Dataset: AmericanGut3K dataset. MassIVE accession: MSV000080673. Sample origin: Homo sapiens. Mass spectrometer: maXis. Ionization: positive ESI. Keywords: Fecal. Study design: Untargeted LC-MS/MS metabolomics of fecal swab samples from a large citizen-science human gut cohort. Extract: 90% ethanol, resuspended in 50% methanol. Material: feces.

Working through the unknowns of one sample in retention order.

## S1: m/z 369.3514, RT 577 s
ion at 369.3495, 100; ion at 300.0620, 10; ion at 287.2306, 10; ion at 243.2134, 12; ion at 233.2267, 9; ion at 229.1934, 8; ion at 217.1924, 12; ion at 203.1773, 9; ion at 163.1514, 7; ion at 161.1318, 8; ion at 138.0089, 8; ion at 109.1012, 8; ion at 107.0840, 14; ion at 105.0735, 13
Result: The ion is C27H45+. A better scan would help confirm this.

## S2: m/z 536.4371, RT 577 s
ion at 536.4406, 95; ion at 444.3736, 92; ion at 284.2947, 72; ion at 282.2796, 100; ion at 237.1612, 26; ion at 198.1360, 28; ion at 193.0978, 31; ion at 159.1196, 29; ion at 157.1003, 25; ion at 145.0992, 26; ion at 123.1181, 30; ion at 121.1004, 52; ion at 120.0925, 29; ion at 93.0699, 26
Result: Small ions: 157.1003 C12H13+, 121.1004 C9H13+, 93.0699 C7H9+.

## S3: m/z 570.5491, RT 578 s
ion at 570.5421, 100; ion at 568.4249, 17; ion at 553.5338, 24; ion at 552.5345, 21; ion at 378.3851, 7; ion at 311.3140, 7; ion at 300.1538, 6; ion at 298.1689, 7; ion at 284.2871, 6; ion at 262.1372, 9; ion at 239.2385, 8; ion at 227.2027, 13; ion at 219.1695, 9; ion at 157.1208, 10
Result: The ion is C35H72NO4+. A better scan would help confirm this.

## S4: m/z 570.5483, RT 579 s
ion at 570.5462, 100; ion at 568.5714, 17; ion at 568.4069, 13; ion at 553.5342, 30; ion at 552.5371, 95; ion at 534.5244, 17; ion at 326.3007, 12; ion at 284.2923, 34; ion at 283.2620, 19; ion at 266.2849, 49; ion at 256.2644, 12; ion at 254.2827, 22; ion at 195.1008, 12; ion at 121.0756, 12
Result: Likely the lipid Cer 35:0;O3 (C35H71NO4, [M+H]+).
Assigned peaks: m/z 570.5462 C35H72NO4+ (precursor); m/z 552.5371 C35H70NO3+; m/z 534.5244 C35H68NO2+; m/z 284.2923 C18H38NO+; m/z 283.2620 C18H35O2+; m/z 266.2849 C18H36N+; m/z 256.2644 C16H34NO+; m/z 254.2827 C17H36N+

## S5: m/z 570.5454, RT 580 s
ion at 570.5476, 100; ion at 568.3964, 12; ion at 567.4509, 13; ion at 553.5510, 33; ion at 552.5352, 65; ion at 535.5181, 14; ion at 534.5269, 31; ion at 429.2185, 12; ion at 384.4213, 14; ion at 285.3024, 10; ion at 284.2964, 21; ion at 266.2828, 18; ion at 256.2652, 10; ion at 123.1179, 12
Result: A weak lead: Cer 35:0;O3, C35H71NO4, [M+H]+.

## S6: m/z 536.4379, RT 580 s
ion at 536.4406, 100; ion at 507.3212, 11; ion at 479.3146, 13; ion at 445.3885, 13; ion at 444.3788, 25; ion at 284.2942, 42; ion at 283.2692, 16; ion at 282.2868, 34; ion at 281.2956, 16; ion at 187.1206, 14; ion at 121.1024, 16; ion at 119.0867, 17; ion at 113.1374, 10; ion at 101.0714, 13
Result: Small ions: 101.0714 C4H9N2O+.

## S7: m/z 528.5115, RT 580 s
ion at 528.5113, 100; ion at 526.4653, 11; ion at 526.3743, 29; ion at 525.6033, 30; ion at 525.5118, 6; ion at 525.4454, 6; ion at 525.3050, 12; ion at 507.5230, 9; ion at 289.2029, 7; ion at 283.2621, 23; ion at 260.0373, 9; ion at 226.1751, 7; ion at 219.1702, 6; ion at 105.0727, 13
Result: Best ion formula, uncertain: C36H66NO+. A better scan would help confirm this.

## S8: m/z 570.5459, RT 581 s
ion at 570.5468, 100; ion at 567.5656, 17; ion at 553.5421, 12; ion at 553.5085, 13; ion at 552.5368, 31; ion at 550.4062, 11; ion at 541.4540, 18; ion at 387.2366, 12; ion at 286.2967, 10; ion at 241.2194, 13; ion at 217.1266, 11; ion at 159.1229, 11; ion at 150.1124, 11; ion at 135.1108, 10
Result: Best ion formula, uncertain: C35H72NO4+.

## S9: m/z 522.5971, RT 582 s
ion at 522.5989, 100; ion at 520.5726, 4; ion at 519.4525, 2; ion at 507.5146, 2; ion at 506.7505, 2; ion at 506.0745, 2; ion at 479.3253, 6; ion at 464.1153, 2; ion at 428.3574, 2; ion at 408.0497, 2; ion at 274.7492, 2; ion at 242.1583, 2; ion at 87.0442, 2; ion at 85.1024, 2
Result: Best ion formula, uncertain: C36H76N+.

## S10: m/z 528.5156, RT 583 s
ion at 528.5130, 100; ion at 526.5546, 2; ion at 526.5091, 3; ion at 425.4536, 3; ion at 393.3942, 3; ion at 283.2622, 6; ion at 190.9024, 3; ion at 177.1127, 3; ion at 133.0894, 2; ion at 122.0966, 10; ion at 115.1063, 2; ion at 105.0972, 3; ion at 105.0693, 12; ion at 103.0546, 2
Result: Likely N-(2-phenylethyl)octacosanamide, CCCCCCCCCCCCCCCCCCCCCCCCCCCC(=O)NCCc1ccccc1 or a close isomer (C36H65NO, [M+H]+).

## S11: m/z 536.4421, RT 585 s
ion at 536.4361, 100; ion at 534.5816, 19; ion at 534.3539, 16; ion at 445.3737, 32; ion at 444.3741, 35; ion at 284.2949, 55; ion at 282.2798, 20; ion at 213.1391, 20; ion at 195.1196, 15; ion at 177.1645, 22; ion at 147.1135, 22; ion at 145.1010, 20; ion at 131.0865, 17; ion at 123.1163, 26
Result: Small ions: 145.1010 C11H13+, 123.1163 C9H15+.

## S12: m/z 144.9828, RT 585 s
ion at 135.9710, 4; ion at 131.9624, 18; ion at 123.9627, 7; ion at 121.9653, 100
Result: Reads as inorganic or metal-containing ion.

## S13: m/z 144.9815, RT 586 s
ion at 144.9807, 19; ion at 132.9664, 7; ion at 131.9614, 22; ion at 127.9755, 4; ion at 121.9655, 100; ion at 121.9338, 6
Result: Reads as inorganic or metal-containing ion.

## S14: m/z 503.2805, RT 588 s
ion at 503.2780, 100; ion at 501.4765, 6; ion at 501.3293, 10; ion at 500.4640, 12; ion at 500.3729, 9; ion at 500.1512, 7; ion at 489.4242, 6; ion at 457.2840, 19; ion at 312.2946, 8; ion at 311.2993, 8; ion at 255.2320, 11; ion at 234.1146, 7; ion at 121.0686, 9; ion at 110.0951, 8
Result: No confident match or formula.

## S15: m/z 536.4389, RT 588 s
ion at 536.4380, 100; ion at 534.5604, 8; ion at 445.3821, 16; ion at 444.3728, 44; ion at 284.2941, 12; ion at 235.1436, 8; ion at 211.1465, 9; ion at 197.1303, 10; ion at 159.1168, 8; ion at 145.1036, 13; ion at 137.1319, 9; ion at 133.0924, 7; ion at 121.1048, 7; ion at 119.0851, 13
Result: Small ions: 159.1168 C12H15+, 137.1319 C10H17+, 119.0851 C9H11+.

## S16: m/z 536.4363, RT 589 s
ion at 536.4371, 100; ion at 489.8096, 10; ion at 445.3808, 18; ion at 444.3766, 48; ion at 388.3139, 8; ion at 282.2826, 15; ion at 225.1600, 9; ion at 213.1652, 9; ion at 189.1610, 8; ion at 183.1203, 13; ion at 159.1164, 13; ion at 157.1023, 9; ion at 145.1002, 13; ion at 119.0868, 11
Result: Small ions: 159.1164 C12H15+, 145.1002 C11H13+.

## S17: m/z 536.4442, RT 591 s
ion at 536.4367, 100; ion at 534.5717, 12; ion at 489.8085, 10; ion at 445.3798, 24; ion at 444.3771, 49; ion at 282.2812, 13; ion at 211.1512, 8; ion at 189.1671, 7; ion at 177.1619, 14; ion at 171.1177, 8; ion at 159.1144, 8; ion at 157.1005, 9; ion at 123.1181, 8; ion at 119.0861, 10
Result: Small ions: 157.1005 C12H13+, 119.0861 C9H11+.

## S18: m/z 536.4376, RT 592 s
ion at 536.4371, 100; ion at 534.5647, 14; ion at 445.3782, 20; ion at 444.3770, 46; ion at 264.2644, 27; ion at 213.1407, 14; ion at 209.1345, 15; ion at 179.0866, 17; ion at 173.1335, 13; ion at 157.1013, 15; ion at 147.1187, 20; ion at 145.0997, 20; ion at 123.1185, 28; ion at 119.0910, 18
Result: Small ions: 157.1013 C12H13+.

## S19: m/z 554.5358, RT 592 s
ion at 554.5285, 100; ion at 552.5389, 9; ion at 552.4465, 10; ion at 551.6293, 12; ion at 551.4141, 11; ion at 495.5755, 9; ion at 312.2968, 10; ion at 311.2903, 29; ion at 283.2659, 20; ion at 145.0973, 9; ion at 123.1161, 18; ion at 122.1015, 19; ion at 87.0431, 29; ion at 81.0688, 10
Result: Small ions: 123.1161 C9H15+, 87.0431 C4H7O2+.

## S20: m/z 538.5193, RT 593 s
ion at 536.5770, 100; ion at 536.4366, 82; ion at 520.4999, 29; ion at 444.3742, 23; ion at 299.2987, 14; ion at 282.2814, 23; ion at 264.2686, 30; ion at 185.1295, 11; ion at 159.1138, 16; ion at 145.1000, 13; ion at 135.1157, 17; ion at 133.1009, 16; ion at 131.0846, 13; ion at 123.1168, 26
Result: Best ion formula, uncertain: C34H68NO3+. Much of the strong signal is not assigned to this ion.

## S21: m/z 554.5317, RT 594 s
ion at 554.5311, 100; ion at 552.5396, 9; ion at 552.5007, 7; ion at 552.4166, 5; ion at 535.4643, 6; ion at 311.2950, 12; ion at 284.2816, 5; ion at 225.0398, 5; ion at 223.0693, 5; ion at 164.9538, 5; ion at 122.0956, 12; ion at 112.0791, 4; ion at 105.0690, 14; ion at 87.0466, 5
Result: Small ions: 122.0956 C8H12N+, 105.0690 C8H9+.

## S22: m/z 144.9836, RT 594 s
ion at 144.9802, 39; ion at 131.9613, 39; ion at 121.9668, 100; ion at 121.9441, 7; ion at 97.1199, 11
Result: Best ion formula, uncertain: C5H2N2NaS+. A better scan would help confirm this. Much of the strong signal is not assigned to this ion.

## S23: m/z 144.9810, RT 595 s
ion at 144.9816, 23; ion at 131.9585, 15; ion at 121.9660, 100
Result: Reads as inorganic or metal-containing ion.

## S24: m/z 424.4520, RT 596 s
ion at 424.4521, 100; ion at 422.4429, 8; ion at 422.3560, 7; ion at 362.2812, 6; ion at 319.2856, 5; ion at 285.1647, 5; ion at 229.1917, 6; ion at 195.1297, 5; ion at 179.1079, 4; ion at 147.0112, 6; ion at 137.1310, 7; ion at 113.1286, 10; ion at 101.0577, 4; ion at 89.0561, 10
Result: Best ion formula, uncertain: C28H58NO+. A better scan would help confirm this.

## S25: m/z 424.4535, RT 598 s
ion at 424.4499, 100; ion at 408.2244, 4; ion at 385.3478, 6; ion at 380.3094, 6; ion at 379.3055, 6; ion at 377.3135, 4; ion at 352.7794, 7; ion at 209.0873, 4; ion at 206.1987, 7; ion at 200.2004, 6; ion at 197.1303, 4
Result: Best ion formula, uncertain: C28H58NO+. A better scan would help confirm this.

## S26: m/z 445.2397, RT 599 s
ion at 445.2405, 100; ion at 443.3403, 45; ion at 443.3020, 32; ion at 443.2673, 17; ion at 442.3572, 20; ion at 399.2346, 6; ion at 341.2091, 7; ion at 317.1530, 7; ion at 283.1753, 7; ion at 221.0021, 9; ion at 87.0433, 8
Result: Precursor loses CH2O2 to 399.2346. Small ions: 87.0433 C4H7O2+.

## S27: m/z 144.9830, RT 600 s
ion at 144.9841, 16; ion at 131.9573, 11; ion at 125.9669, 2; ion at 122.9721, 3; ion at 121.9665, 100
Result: Best ion formula, uncertain: C5H2N2NaS+. This spectrum alone may not be enough to confirm it. Much of the strong signal is not assigned to this ion.

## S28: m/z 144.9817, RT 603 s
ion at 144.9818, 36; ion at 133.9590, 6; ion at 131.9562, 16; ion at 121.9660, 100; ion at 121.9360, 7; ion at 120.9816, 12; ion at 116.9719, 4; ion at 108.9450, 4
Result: Reads as inorganic or metal-containing ion.

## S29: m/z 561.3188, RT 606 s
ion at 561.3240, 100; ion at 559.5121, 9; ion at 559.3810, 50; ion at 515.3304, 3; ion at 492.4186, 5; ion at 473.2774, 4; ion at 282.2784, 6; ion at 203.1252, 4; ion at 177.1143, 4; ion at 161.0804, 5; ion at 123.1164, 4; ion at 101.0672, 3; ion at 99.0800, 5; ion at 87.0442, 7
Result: Small ions: 123.1164 C9H15+, 87.0442 C4H7O2+.
